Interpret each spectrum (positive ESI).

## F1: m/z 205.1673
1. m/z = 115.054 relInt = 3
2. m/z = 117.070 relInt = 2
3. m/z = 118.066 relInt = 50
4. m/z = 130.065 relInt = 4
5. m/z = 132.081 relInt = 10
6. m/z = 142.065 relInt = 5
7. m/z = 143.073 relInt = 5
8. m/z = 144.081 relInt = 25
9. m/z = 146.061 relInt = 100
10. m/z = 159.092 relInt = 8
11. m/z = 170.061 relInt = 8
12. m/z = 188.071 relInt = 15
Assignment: No formula scored well. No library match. RT 2.0 min.

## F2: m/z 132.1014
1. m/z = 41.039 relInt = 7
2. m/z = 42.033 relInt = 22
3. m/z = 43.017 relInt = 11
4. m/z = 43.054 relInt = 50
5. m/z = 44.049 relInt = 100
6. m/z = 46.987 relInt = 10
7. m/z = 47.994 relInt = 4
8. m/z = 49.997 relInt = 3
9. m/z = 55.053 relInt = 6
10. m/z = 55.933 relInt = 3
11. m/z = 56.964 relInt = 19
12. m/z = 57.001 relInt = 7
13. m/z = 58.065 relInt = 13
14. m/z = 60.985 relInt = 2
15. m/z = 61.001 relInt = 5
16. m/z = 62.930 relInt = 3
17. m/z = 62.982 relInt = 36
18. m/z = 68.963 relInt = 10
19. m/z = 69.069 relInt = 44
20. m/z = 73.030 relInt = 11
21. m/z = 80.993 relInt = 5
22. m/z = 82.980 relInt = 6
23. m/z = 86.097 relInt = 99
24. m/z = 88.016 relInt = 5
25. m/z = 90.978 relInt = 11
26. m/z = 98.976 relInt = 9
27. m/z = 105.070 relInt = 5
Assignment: Neutral losses: CH2O2 to 86.097. Fragment formulas: 86.097 C5H12N+, 44.049 C2H6N+, 43.054 C3H7+. Tentatively Leucine, CC(C)CC(N)C(=O)O or a related isomer (C6H13NO2, [M+H]+). Class: Carboxylic acids and derivatives. Estimated probability 0.53. RT 2.9 min.
Ranked candidates for C6H13NO2 [M+H]+: Leucine, CC(C)CC(N)C(=O)O, p=53%; Isoleucine, CCC(C)C(N)C(=O)O, p=10%; not listed, p=37%

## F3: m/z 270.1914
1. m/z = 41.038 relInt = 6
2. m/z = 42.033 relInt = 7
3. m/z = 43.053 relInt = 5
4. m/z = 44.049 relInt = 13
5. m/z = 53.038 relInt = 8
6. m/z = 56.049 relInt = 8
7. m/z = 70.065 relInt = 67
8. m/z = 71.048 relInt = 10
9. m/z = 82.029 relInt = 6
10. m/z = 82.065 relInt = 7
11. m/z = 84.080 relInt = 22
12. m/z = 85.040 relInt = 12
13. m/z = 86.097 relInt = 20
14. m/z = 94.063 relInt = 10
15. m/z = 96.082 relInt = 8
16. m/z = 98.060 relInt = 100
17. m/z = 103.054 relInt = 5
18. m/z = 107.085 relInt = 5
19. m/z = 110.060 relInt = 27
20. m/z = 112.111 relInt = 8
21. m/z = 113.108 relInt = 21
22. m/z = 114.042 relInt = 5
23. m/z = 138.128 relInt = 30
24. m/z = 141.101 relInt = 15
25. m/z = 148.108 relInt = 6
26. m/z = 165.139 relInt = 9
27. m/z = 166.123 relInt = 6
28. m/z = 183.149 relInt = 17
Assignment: Fragments with one fitting formula: 165.139 C10H17N2+, 113.108 C6H13N2+, 96.082 C6H10N+, 85.040 C3H5N2O+, 84.080 C5H10N+, 70.065 C4H8N+, 53.038 C4H5+, 44.049 C2H6N+. Ranked ion formulas (unconfirmed): C12H24N5O2+ (score 0.29, explains 93%). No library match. RT 1.7 min.

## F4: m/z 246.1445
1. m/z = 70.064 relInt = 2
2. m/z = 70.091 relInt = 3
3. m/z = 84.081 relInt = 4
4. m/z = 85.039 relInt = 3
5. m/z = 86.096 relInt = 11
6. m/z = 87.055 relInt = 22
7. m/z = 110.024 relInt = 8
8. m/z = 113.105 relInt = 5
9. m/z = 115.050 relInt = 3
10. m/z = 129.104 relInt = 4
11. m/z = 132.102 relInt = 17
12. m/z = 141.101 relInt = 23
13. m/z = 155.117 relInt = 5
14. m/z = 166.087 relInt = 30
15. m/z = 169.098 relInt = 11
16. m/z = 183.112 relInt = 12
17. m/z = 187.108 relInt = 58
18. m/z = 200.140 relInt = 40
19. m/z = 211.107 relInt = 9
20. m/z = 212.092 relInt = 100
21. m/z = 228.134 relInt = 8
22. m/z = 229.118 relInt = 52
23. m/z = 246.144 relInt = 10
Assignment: Neutral losses: NH3 to 229.118, CH2O2 to 200.140. Likely formula C10H19N3O4 ([M+H]+, ion C10H20N3O4+). Class: Carboxylic acids and derivatives. Estimated probability 0.99. RT 1.6 min.

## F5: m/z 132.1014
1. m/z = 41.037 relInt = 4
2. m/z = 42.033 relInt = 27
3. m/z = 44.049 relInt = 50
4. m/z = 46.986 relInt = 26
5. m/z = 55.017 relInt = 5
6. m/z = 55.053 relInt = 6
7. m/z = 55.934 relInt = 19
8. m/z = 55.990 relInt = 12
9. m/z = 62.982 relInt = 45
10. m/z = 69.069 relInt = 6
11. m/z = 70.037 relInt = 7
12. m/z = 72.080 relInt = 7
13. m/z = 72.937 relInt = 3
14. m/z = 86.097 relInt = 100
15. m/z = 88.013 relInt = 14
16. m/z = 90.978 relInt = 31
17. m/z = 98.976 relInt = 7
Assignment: Neutral losses: CH2O2 to 86.097. Tentatively Leucine, CC(C)CC(N)C(=O)O or a related isomer (C6H13NO2, [M+H]+). A better scan would help confirm this. Estimated probability 0.51. RT 6.0 min.
Ranked candidates for C6H13NO2 [M+H]+: Leucine, CC(C)CC(N)C(=O)O, p=51%; Isoleucine, CCC(C)C(N)C(=O)O, p=9%; not listed, p=40%

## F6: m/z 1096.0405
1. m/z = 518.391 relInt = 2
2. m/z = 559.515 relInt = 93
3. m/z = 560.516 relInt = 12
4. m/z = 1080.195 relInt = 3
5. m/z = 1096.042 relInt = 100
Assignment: Composition C68H136N4NaO4+; not identified further. Another ion of the same compound would help confirm this. Some main peaks are unassigned, so the spectrum may be mixed. RT 9.0 min.

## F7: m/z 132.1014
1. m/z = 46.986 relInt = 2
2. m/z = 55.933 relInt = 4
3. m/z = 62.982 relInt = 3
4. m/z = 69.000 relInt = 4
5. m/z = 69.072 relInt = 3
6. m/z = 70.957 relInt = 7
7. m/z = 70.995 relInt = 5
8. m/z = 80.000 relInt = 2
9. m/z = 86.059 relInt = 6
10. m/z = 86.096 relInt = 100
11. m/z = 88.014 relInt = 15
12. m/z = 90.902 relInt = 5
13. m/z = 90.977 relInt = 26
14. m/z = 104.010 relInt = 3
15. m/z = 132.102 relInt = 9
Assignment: Neutral losses: CH2O2 to 86.096. Tentatively Leucine, CC(C)CC(N)C(=O)O or a related isomer (C6H13NO2, [M+H]+). Class: Carboxylic acids and derivatives. A better scan would help confirm this. Estimated probability 0.51. RT 5.5 min.
Ranked candidates for C6H13NO2 [M+H]+: Leucine, CC(C)CC(N)C(=O)O, p=51%; Isoleucine, CCC(C)C(N)C(=O)O, p=9%; not listed, p=40%

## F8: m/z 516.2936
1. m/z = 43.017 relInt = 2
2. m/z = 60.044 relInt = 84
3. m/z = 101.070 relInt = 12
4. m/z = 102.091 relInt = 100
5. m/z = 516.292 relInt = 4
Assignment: Fragments with one fitting formula: 101.070 C4H9N2O+, 60.044 C2H6NO+. No formula scored well. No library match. RT 5.9 min.

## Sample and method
Organism: Penicillium atrosanguineum
Acquired on: 6545 Q-TOF LC/MS
Preparation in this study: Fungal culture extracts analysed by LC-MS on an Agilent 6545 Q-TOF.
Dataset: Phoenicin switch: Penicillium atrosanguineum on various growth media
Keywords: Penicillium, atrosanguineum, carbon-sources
